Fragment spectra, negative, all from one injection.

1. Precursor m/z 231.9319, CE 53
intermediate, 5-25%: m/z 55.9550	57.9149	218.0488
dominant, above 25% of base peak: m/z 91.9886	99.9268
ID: Reads as inorganic or metal-containing ion. Estimated probability 0.65. tR 13.4 min.

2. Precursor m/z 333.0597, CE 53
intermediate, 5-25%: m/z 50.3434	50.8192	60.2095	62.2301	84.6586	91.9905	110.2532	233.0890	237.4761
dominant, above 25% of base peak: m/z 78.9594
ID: Ion C9H18O11P-, likely [M-H]- of C9H19O11P; structure open. This scan alone may not settle the call. Estimated probability 0.75. tR 13.5 min.
Candidates for C9H19O11P [M-H]-, with the chance of each: Glycerylphosphoinositol, O=P(O)(OCC(O)CO)OC1C(O)C(O)C(O)C(O)C1O: 28%; O=P(O)(O)OCC(CO)OC1OC(CO)C(O)C(O)C1O: 6%; O=P(O)(O)OCC1OC(C(O)C(O)CO)C(O)C(O)C1O: 3%; not listed: 63%
Peak assignments: 78.9594: O3P-

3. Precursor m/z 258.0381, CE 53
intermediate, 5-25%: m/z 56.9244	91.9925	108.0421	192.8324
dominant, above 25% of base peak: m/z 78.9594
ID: Ion C6H13NO8P-, likely [M-H]- of C6H14NO8P; structure open. Estimated probability 0.77. tR 13.4 min.
Candidates for C6H14NO8P [M-H]-, with the chance of each: Glucosamine-1P, NC1C(OP(=O)(O)O)OC(CO)C(O)C1O: 34%; not listed: 66%
Peak assignments: 78.9594: O3P-

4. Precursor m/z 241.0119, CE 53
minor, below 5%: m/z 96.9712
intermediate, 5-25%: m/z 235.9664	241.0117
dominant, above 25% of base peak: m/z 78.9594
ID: Ion C6H10O8P-, likely [M-H]- of C6H11O8P; structure open. Estimated probability 0.89. tR 13.5 min.
Candidates for C6H11O8P [M-H]-, with the chance of each: CC1OC(OP(=O)(O)O)C(O)C(=O)C1O: 35%; O=C1CC(O)C(O)C(COP(=O)(O)O)O1: 9%; [(2R)-2-formyloxy-3-phosphonooxypropyl] acetate, CC(=O)OCC(COP(=O)(O)O)OC=O: 4%; not listed: 52%
Peak assignments: 78.9594: O3P-; 241.0117: C6H10O8P- (precursor)

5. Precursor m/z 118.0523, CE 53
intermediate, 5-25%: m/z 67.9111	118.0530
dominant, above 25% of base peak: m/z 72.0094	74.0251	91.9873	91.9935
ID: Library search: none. No confident formula. Neutral losses: C2H6O to 72.0094. Small ions: 74.0251 C2H4NO2-, 72.0094 C2H2NO2-. tR 13.4 min.

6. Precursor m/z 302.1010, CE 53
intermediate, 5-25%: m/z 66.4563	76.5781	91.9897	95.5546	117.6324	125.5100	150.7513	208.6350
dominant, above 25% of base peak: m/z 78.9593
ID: Ion formula C9H21NO8P-; adduct and structure open. Estimated probability 1.00. tR 13.3 min.
Peak assignments: 78.9593: O3P-

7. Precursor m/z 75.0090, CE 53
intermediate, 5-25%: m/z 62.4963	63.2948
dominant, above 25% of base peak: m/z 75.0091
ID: Ion formula C2H3O3-; adduct and structure open. This scan alone may not settle the call. tR 13.5 min.

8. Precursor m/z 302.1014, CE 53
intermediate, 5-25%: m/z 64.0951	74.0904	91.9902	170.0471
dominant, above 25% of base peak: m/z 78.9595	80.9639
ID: Ion C9H21NO8P-, likely [M+CH3COO]- of C7H18NO6P; structure open. Another ion of the same compound would help confirm this. Estimated probability 0.75. tR 13.4 min.
Peak assignments: 78.9595: O3P-

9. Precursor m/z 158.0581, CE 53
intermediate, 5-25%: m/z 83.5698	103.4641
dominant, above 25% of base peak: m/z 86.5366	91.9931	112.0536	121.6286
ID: Tentative composition C3H13NO4P-. This scan alone may not settle the call. Much of the strong signal is not assigned to this ion. tR 13.4 min.

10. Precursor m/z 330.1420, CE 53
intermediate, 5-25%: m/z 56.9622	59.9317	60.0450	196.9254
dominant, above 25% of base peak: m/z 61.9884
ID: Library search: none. No confident formula. tR 13.3 min.

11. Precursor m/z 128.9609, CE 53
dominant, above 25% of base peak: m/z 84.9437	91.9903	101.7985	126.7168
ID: Reads as inorganic or metal-containing ion. This scan alone may not settle the call. Estimated probability 0.78. The spectrum may be mixed. tR 13.3 min.

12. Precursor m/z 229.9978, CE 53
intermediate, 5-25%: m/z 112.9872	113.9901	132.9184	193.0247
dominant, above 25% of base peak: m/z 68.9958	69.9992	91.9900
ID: Tentative composition C4H3F6O4-. What was isolated is the M+1 isotope of that ion. tR 13.4 min.

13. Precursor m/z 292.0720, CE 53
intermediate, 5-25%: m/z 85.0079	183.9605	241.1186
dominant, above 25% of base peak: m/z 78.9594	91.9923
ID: Tentative composition C8H20ClNO6P-. Estimated probability 0.51. tR 13.4 min.
Candidates for C8H20NO6P [M+Cl]-, with the chance of each: Glycero-3-phosphocholine, C[N+](C)(C)CCOP(=O)([O-])OCC(O)CO: 48%; not listed: 52%

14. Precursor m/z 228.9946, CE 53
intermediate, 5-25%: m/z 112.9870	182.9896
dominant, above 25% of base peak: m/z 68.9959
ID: Tentative composition C4H3F6O4-. Estimated probability 0.84. tR 13.5 min.
Peak assignments: 68.9959: CF3-; 182.9896: C3HF6O2- (loss of CH2O2)

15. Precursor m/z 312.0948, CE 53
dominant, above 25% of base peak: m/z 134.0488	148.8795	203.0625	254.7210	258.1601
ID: Tentatively Adenosine, Nc1ncnc2c1ncn2C1OC(CO)C(O)C1O or a related isomer (C10H13N5O4, [M+HCOO]-). Much of the strong signal is not assigned to this ion. tR 13.3 min.

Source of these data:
Sample origin: Mus musculus
Instrument: Thermo Q Exactive Orbitrap
This injection: treatment: vehicle (saline); material: duodenum intestinal content; time: 4 h after injection; treatment group: Vehicle; chromatography: HILIC; Merck SeQuant ZIC-HILIC (150 x 2.1 mm, 5 µm)
Data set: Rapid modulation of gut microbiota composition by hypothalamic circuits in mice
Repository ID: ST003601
